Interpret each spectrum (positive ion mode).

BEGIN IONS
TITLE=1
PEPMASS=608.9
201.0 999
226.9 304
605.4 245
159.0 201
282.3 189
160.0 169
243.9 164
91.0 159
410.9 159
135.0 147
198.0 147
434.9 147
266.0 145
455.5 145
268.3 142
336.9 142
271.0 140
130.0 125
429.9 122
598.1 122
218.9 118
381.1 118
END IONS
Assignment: Reads as inorganic or metal-containing ion. It comes off at 10.7 min.

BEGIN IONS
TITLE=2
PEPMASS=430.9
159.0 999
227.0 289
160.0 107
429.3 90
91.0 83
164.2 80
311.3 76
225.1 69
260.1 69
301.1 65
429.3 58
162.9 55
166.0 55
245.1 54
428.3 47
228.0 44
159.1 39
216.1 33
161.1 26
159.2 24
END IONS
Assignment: Reads as inorganic or metal-containing ion. It comes off at 10.8 min.

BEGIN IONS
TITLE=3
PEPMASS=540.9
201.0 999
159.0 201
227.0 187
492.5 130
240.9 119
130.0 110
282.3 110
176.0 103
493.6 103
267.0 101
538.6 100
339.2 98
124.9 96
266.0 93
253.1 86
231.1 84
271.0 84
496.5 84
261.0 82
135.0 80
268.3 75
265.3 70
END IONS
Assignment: Reads as inorganic or metal-containing ion. It comes off at 10.8 min.

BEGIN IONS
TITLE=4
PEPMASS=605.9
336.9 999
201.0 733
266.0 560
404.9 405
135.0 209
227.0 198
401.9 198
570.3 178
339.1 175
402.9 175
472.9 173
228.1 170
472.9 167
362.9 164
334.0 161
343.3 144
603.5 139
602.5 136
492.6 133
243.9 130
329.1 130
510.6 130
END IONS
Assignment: Reads as inorganic or metal-containing ion. It comes off at 10.8 min.

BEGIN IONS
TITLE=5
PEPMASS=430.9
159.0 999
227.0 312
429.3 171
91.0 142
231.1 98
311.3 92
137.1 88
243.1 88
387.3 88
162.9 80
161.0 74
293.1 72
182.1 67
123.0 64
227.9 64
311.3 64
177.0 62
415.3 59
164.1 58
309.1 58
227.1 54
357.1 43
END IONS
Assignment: Reads as inorganic or metal-containing ion. A better scan would help confirm this. It comes off at 10.8 min.

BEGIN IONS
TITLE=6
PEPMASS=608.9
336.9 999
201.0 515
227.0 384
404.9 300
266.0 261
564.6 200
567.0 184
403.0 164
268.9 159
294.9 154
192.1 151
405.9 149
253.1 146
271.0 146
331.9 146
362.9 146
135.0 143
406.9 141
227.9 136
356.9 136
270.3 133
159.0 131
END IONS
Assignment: Reads as inorganic or metal-containing ion. It comes off at 10.8 min.

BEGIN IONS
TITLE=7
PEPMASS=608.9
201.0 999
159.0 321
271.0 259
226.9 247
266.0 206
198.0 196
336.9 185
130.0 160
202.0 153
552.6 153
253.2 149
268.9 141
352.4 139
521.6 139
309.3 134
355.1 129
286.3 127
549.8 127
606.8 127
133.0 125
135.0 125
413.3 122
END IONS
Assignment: Reads as inorganic or metal-containing ion. It comes off at 10.9 min.

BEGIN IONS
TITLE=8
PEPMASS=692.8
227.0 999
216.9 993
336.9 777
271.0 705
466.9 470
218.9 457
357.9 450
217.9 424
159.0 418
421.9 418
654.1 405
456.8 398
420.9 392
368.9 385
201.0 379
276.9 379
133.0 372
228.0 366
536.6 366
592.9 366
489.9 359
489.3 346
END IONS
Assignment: Reads as inorganic or metal-containing ion. It comes off at 10.9 min.

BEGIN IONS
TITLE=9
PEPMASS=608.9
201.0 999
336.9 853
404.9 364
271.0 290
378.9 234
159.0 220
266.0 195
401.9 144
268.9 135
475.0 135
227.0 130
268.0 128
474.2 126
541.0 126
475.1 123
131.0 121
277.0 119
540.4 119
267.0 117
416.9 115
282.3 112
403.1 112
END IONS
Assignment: Reads as inorganic or metal-containing ion. It comes off at 10.9 min.

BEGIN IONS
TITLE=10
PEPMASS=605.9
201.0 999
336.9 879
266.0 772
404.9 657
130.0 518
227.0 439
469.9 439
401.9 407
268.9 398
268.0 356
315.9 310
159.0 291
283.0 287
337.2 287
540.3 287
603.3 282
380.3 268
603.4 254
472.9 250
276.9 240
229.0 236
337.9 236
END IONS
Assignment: Reads as inorganic or metal-containing ion. It comes off at 10.9 min.

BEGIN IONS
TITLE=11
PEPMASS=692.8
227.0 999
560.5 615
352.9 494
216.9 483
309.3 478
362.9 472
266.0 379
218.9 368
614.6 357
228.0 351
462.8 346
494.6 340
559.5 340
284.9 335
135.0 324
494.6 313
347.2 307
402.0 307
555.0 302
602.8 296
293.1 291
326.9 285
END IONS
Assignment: Reads as inorganic or metal-containing ion. It comes off at 11.0 min.

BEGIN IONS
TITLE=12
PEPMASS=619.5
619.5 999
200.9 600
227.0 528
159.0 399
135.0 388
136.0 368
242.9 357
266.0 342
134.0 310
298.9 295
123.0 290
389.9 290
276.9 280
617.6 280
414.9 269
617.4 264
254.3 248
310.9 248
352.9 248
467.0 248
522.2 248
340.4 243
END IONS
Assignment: Reads as inorganic or metal-containing ion. It comes off at 11.0 min.

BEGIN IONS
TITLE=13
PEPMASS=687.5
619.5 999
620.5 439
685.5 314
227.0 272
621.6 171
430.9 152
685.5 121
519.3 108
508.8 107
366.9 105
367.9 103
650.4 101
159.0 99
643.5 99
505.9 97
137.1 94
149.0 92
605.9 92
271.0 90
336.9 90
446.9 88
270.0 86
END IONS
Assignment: Reads as inorganic or metal-containing ion. It comes off at 11.0 min.

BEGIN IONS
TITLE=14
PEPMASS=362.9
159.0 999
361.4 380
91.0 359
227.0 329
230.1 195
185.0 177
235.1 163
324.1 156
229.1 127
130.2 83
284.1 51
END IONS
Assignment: Reads as inorganic or metal-containing ion. A better scan would help confirm this. It comes off at 11.1 min.

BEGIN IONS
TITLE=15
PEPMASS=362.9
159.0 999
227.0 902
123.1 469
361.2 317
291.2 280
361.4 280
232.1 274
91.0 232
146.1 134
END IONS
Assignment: Reads as inorganic or metal-containing ion. A better scan would help confirm this. It comes off at 11.2 min.

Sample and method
Species: Homo sapiens
MS platform: maXis
Run details: material: sputum; clinical group: cystic fibrosis; method: Bruker maXis qTOF, positive mode, LC-MS/MS; extract: ethyl acetate then methanol
Title: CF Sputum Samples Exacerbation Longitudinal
Keywords: cystic fibrosis, sputum
